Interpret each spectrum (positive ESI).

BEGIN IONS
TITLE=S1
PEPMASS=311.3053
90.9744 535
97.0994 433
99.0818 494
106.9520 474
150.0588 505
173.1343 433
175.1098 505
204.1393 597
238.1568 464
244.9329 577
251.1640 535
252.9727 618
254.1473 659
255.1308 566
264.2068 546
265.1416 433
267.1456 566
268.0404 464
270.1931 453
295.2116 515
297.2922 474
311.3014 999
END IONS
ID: Fragments with one fitting formula: 99.0818 C6H11O+. No confident formula. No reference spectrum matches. Retention 9.9 min.

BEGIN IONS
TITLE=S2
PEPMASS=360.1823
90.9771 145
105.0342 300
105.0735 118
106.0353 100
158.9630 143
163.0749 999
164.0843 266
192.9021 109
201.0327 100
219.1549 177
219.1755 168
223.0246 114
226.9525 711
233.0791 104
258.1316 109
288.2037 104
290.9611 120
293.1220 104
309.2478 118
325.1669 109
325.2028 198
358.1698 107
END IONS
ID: Ion formula probably C20H26NO5+. This scan alone may not settle the call. Retention 9.8 min.

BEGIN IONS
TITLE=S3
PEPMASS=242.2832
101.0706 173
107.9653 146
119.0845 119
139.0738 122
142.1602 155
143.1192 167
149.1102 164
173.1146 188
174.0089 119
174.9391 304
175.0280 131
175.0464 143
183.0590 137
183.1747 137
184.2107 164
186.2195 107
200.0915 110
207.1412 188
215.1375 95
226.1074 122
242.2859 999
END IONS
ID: Ion formula probably C16H36N+. This scan alone may not settle the call. Some main peaks are unassigned, so the spectrum may be mixed. Retention 9.8 min.

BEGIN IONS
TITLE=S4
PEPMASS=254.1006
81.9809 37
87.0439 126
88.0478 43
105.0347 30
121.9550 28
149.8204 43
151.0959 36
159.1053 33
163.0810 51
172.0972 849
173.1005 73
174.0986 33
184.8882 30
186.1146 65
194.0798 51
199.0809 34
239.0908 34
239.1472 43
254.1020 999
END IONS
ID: Likely formula C10H17NO5 ([M+Na]+, ion C10H17NNaO5+). Likely class: Carboxylic acids and derivatives. This scan alone may not settle the call. Retention 9.8 min.
Peak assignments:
  87.0439 = C4H7O2+
  151.0959 = C6H15O4+
  172.0972 = C8H14NO3+ (C2H3NaO2 lost)
  194.0798 = C8H13NNaO3+ (C2H4O2 lost)
  254.1020 = C10H17NNaO5+ precursor
Possible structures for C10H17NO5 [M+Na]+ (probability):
  2-[acetyl(2-acetyloxyethyl)amino]ethyl acetate, CC(=O)OCCN(CCOC(C)=O)C(C)=O, p=34%
  (2-acetamido-3-acetyloxybutyl) acetate, CC(=O)NC(COC(C)=O)C(C)OC(C)=O, p=3%
  none of these, p=63%

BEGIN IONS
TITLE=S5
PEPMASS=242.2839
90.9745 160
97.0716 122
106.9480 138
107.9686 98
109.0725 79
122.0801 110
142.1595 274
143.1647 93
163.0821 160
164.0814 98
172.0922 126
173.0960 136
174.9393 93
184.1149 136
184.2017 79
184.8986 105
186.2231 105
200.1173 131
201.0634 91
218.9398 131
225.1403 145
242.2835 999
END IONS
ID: Ion formula probably C16H36N+. Retention 9.7 min.

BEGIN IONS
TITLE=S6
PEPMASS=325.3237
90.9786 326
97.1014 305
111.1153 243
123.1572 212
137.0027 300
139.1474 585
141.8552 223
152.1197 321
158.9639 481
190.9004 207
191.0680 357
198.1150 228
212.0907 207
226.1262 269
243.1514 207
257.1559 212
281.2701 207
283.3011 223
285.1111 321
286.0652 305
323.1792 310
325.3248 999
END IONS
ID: Fragments with one fitting formula: 139.1474 C10H19+, 97.1014 C7H13+. No confident formula. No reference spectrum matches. Retention 9.6 min.

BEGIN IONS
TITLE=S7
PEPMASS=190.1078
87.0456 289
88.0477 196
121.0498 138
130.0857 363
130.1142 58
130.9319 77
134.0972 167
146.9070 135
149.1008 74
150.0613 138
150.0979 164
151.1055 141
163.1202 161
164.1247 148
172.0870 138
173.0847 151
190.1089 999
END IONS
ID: Ion formula probably C8H16NO4+. Retention 9.7 min.

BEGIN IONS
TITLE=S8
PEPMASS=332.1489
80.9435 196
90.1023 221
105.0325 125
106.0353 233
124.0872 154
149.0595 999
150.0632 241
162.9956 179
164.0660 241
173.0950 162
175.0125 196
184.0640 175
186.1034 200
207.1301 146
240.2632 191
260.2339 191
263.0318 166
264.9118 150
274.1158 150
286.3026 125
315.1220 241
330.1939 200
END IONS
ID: Ion formula probably C18H22NO5+. Retention 9.9 min.

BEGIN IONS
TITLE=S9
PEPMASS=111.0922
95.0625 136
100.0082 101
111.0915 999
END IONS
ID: Ion formula probably C6H11N2+. This scan alone may not settle the call. Retention 9.7 min.

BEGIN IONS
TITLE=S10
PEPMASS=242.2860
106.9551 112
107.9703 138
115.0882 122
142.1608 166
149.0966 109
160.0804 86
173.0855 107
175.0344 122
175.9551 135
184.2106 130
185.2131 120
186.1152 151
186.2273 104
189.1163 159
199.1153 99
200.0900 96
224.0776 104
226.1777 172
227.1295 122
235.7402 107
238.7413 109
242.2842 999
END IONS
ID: Ion formula probably C16H36N+. This scan alone may not settle the call. Retention 9.6 min.

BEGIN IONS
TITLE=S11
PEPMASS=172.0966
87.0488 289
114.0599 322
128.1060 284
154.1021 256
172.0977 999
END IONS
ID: Ion formula probably C8H14NO3+. This scan alone may not settle the call. Retention 9.6 min.

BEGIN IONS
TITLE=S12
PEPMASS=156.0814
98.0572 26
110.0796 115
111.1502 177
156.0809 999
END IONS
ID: Ion formula probably C11H10N+. This scan alone may not settle the call. Retention 9.8 min.

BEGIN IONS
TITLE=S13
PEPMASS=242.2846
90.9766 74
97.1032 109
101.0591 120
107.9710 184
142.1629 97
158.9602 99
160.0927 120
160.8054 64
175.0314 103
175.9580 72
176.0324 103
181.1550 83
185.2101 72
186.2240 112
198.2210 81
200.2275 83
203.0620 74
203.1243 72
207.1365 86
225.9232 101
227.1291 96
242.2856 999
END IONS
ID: Ion formula probably C16H36N+. Retention 9.5 min.

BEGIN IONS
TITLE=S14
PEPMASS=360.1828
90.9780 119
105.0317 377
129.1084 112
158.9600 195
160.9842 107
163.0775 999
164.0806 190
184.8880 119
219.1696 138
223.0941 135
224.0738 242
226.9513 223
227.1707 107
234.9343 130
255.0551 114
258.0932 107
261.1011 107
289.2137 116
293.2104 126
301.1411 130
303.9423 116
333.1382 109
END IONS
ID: Composition C20H26NO5+; not identified further. This scan alone may not settle the call. Some main peaks are unassigned, so the spectrum may be mixed. Retention 9.7 min.

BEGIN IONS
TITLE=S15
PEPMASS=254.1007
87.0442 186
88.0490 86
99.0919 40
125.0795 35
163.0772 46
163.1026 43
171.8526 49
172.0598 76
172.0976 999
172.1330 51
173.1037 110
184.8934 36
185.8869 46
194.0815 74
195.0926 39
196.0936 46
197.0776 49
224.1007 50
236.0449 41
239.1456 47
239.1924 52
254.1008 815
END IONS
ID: Ion formula probably C10H17NNaO5+. Retention 9.8 min.
Peak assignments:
  87.0442 = C4H7O2+
  172.0976 = C8H14NO3+ (C2H3NaO2 lost)
  194.0815 = C10H12NO3+ (H5NaO2 lost)
  196.0936 = C8H15NNaO3+ (C2H2O2 lost)
  197.0776 = C8H14NaO4+ (C2H3NO lost)
  254.1008 = C10H17NNaO5+ precursor
Possible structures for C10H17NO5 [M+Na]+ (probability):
  2-[acetyl(2-acetyloxyethyl)amino]ethyl acetate, CC(=O)OCCN(CCOC(C)=O)C(C)=O, p=38%
  none of these, p=62%

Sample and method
Organism: Homo sapiens
MS platform: maXis (Bruker Daltonics maXis series)
Study design: Human stool samples were profiled to compare high and low biomass swab and extraction approaches by LC-MS/MS. Runs include a dilution series of a stool sample and plate-based swab extractions.
Preparation in this study: Stool swab extraction in 96-well plates; C18 reversed-phase LC-MS/MS, positive mode, maXis QTOF.
Material: human stool
Data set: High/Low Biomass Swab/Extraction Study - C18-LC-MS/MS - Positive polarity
Keywords: HighBiomass, LowBiomass
